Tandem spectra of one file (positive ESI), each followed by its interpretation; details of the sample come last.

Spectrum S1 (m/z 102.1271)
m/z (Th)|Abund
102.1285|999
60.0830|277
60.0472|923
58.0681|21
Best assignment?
Best ion formula, uncertain: C6H16N+. tR 267 s.

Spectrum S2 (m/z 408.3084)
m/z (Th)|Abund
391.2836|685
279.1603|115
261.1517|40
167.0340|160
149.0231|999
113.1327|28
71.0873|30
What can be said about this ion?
Ion C24H42NO4+, likely [M+NH4]+ of C24H38O4; structure open. Class: Benzene and substituted derivatives. tR 268 s.
Structure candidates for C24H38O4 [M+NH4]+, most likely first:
  Bis(2-ethylhexyl) terephthalate, CCCCC(CC)COC(=O)c1ccc(C(=O)OCC(CC)CCCC)cc1: 0.30
  bis(2-ethylhexyl) benzene-1,3-dicarboxylate, CCCCC(CC)COC(=O)c1cccc(C(=O)OCC(CC)CCCC)c1: 0.09
  dioctyl benzene-1,4-dicarboxylate, CCCCCCCCOC(=O)c1ccc(C(=O)OCCCCCCCC)cc1: 0.06
  bis(6-methylheptyl) benzene-1,3-dicarboxylate, CC(C)CCCCCOC(=O)c1cccc(C(=O)OCCCCCC(C)C)c1: 0.04
  dioctyl benzene-1,3-dicarboxylate, CCCCCCCCOC(=O)c1cccc(C(=O)OCCCCCCCC)c1: 0.04
  something else: 0.47
Annotated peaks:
  m/z 391.2836 C24H39O4+ loss of NH3
  m/z 279.1603 C16H23O4+ loss of C8H19N
  m/z 167.0340 C8H7O4+
  m/z 149.0231 C8H5O3+

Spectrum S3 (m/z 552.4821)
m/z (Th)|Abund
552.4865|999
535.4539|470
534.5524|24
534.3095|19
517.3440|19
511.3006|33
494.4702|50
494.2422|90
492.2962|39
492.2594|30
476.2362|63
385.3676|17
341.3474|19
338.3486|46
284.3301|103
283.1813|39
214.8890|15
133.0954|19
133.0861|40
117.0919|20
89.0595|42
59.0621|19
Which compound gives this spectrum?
Composition C30H66NO7+; not identified further. A better scan would help confirm this. tR 269 s.
Annotated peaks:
  m/z 552.4865 C30H66NO7+ precursor
  m/z 535.4539 C30H63O7+ loss of NH3
  m/z 284.3301 C19H42N+
  m/z 117.0919 C6H13O2+

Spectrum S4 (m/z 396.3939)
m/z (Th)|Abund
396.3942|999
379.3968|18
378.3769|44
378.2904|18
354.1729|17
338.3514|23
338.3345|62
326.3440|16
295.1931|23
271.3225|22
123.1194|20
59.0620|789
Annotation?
Best ion formula, uncertain: C24H50N3O+. This ion alone may not settle the call. tR 274 s.

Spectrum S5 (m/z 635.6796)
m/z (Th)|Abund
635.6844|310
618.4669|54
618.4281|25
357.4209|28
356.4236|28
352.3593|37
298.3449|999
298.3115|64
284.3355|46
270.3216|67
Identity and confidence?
Tentative formulas, best first: C42H87N2O+ (50% of fragment height). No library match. tR 274 s.

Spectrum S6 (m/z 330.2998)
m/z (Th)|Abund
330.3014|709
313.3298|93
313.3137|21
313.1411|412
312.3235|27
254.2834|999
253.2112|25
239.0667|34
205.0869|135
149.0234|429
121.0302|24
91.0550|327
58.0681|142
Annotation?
Best ion formula, uncertain: C19H40NO3+. tR 275 s.
Annotated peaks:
  m/z 330.3014 C19H40NO3+ precursor
  m/z 254.2834 C17H36N+ loss of C2H4O3
  m/z 91.0550 C7H7+

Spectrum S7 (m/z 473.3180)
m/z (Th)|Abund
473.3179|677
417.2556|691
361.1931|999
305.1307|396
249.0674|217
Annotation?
Best ion formula, uncertain: C29H46O3P+. Class: Benzene and substituted derivatives. tR 276 s.
Structure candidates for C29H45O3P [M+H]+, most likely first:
  CC(C)(C)c1ccc(OP(C)(=O)Oc2ccc(C(C)(C)C)cc2C(C)(C)C)c(C(C)(C)C)c1: 0.30
  bis(2,4-ditert-butylphenyl) methyl phosphite, COP(Oc1ccc(C(C)(C)C)cc1C(C)(C)C)Oc1ccc(C(C)(C)C)cc1C(C)(C)C: 0.11
  Cc1cc(C(C)(C)C)c(OP(O)Oc2ccc(C(C)(C)C)cc2C(C)(C)C)c(C(C)(C)C)c1: 0.04
  Cc1cc(C(C)(C)C)cc(C(C)(C)C)c1OP(O)Oc1ccc(C(C)(C)C)cc1C(C)(C)C: 0.03
  something else: 0.52
Annotated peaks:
  m/z 473.3179 C29H46O3P+ precursor
  m/z 417.2556 C25H38O3P+ loss of C4H8
  m/z 361.1931 C21H30O3P+ loss of C8H16
  m/z 305.1307 C17H22O3P+ loss of C12H24
  m/z 249.0674 C13H14O3P+

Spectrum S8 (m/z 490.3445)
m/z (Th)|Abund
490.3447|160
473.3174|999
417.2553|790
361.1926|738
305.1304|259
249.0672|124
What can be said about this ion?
Best ion formula, uncertain: C29H49NO3P+. Class: Benzene and substituted derivatives. tR 276 s.
Structure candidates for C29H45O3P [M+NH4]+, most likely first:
  bis(2,4-ditert-butylphenyl) methyl phosphite, COP(Oc1ccc(C(C)(C)C)cc1C(C)(C)C)Oc1ccc(C(C)(C)C)cc1C(C)(C)C: 0.30
  CC(C)(C)c1ccc(OP(C)(=O)Oc2ccc(C(C)(C)C)cc2C(C)(C)C)c(C(C)(C)C)c1: 0.11
  something else: 0.59
Annotated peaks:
  m/z 490.3447 C29H49NO3P+ precursor
  m/z 473.3174 C29H46O3P+ loss of NH3
  m/z 417.2553 C25H38O3P+ loss of C4H11N
  m/z 361.1926 C21H30O3P+ loss of C8H19N
  m/z 305.1304 C17H22O3P+ loss of C12H27N
  m/z 249.0672 C13H14O3P+

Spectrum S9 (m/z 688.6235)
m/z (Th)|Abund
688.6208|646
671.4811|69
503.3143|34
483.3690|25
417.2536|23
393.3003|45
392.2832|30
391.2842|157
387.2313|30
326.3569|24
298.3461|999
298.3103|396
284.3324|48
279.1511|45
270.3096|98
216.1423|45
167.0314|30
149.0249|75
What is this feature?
Tentative formulas, best first: C44H82NO4+ (51% of fragment height). Assuming C44H82NO4+: assigned ions: 393.3003 C24H41O4+, 391.2842 C24H39O4+, 298.3461 C20H44N+, 298.3103 C19H40NO+, 284.3324 C19H42N+. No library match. tR 277 s.

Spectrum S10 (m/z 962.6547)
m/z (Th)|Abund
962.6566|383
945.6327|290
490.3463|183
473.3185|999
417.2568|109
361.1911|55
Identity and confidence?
Best ion formula, uncertain: C58H94NO6P2+. Class: Benzene and substituted derivatives. This ion alone may not settle the call. tR 280 s.
Annotated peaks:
  m/z 962.6566 C58H94NO6P2+ precursor
  m/z 945.6327 C58H91O6P2+ loss of NH3

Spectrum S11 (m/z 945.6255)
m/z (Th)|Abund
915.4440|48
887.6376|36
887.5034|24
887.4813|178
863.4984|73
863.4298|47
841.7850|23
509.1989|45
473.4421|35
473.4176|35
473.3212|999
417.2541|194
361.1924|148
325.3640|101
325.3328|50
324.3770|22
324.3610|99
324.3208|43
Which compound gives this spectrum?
Best ion formula, uncertain: C58H91O6P2+. tR 282 s.
Structure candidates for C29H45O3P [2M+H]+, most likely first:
  bis(2,4-ditert-butylphenyl) methyl phosphite, COP(Oc1ccc(C(C)(C)C)cc1C(C)(C)C)Oc1ccc(C(C)(C)C)cc1C(C)(C)C: 0.24
  CC(C)(C)c1ccc(OP(C)(=O)Oc2ccc(C(C)(C)C)cc2C(C)(C)C)c(C(C)(C)C)c1: 0.11
  Cc1cc(C(C)(C)C)c(OP(O)Oc2ccc(C(C)(C)C)cc2C(C)(C)C)c(C(C)(C)C)c1: 0.05
  Cc1cc(C(C)(C)C)c(OP(O)Oc2c(C(C)(C)C)cccc2C(C)(C)C)c(C(C)(C)C)c1 (in silico): 0.03
  something else: 0.57
Annotated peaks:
  m/z 473.3212 C36H41+

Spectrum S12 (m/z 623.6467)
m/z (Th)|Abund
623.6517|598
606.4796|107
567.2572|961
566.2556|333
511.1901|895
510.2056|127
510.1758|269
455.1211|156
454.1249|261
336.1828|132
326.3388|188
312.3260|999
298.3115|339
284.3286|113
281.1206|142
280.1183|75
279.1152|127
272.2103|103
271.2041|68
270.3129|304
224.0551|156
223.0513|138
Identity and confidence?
Best ion formula, uncertain: C40H83N2O2+. A better scan would help confirm this. tR 284 s.

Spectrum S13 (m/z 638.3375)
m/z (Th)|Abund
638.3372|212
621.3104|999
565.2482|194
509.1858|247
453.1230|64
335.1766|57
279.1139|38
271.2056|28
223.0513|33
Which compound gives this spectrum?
Best ion formula, uncertain: C33H54NO7P2+. tR 284 s.
Structure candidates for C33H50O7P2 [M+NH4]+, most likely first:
  CC(C)(C)c1ccc(OP2OCC3(CO2)COP(=O)(Oc2ccc(C(C)(C)C)cc2C(C)(C)C)OC3)c(C(C)(C)C)c1: 0.39
  something else: 0.61
Annotated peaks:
  m/z 638.3372 C33H54NO7P2+ precursor
  m/z 621.3104 C33H51O7P2+ loss of NH3
  m/z 565.2482 C29H43O7P2+ loss of C4H11N
  m/z 509.1858 C25H35O7P2+ loss of C8H19N
  m/z 453.1230 C21H27O7P2+ loss of C12H27N

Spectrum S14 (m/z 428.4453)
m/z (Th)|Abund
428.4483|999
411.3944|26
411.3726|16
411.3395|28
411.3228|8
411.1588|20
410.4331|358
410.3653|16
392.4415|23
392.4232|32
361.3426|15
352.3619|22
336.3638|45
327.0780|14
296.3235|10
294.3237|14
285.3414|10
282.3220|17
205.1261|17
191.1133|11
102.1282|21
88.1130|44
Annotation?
Neutral losses: H2O to 410.4331. Tentative formulas, best first: C27H58NO2+ (34% of fragment height). Top candidate: [M+H]+ of C27H57NO2. Assuming C27H58NO2+: fragments: 410.4331 C27H56NO+, 392.4232 C27H54N+, 102.1282 C6H16N+, 88.1130 C5H14N+. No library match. tR 286 s.

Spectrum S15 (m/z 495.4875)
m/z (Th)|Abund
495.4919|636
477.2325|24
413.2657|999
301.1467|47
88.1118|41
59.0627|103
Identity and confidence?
Best ion formula, uncertain: C31H63N2O2+. This ion alone may not settle the call. tR 289 s.

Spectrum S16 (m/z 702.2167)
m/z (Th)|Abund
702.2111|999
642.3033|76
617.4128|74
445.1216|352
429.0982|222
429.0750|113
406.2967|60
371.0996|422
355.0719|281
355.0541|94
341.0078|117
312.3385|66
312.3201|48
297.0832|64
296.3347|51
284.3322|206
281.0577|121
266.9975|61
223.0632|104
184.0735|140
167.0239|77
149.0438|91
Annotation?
Reads as siloxane background ion. A better scan would help confirm this. tR 290 s.

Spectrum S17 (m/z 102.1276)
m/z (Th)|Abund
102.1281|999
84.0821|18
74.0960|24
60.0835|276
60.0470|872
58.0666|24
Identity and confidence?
Best ion formula, uncertain: C6H16N+. tR 290 s.

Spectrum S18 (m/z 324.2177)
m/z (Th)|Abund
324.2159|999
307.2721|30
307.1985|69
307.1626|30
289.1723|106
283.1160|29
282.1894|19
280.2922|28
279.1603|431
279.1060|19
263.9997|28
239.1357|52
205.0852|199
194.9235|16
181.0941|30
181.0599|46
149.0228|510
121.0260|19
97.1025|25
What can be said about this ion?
Composition C18H30NO4+; not identified further. A better scan would help confirm this. tR 291 s.
Annotated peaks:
  m/z 324.2159 C18H30NO4+ precursor
  m/z 279.1603 C16H23O4+ loss of C2H7N
  m/z 149.0228 C8H5O3+ loss of C10H25NO

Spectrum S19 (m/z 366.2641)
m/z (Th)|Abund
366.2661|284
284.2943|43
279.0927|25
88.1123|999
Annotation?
Best ion formula, uncertain: C21H36NO4+. A better scan would help confirm this. tR 292 s.
Annotated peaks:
  m/z 366.2661 C21H36NO4+ precursor
  m/z 88.1123 C5H14N+

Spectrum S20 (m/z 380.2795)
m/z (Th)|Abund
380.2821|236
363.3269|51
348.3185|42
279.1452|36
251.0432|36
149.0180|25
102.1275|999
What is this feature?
By mass alone: 102.1275 C6H16N+. Tentative formulas, best first: C22H38NO4+ (45% of fragment height). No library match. tR 292 s.

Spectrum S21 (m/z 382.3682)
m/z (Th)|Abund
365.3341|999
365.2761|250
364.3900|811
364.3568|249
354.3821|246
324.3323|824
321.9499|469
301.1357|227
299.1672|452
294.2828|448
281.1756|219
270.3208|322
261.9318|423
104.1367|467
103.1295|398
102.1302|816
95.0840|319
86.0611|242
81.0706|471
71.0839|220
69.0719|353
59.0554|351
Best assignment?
Best ion formula, uncertain: C24H48NO2+. tR 293 s.

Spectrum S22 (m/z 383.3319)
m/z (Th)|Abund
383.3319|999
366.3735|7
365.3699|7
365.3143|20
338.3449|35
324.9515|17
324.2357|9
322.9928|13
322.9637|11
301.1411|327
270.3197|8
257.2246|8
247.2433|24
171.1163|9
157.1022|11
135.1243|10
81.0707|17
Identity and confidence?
Best ion formula, uncertain: C27H43O+. This spectrum alone may not be enough to confirm it. tR 294 s.

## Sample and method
Organism: Mus musculus
Study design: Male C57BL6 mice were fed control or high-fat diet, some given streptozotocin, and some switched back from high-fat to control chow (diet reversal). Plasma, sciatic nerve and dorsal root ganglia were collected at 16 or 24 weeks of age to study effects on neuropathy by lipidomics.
Material: sciatic nerve
Strain: C57BL/6
Time: 24 weeks of age
Treatment: high-fat diet, diet reversed to control
Title: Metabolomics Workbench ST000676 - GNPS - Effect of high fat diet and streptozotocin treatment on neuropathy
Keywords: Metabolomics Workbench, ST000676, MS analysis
